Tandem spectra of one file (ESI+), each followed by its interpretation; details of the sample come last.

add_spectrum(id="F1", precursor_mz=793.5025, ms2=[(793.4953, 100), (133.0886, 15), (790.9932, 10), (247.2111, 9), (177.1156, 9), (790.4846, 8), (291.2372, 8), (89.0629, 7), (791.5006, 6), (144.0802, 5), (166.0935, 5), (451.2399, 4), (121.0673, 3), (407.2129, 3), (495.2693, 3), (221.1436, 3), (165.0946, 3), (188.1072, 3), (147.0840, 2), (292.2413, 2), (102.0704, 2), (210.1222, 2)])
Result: Small ions: 144.0802 C10H10N+. No formula scored well. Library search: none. RT = 6.9 min

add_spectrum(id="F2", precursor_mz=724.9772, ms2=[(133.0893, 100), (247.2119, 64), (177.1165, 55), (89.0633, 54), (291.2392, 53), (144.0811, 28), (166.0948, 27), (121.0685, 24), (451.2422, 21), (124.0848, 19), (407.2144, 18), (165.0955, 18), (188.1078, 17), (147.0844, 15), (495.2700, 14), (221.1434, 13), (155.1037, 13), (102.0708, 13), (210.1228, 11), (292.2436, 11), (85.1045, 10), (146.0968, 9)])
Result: Small ions: 146.0968 C10H12N+, 144.0811 C10H10N+. No formula scored well. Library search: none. RT = 7.0 min

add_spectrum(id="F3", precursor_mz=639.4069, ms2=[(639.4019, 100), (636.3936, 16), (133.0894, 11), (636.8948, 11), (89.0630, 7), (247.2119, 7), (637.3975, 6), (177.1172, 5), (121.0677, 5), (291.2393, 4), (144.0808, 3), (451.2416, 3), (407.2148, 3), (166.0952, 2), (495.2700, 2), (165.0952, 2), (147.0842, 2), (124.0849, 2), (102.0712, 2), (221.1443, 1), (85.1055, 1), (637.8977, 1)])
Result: Ion formula probably C33H60NaO10+. A better scan would help confirm this. RT = 7.0 min

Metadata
Organism or sample type: Homo sapiens
Instrument: maXis
Preparation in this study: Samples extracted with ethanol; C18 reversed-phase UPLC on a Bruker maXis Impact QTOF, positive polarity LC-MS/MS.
Method: C18 RP-UPLC maXis Impact positive mode
Clinical group: healthy late preterm infant
Material: oral cavity swab
Keywords: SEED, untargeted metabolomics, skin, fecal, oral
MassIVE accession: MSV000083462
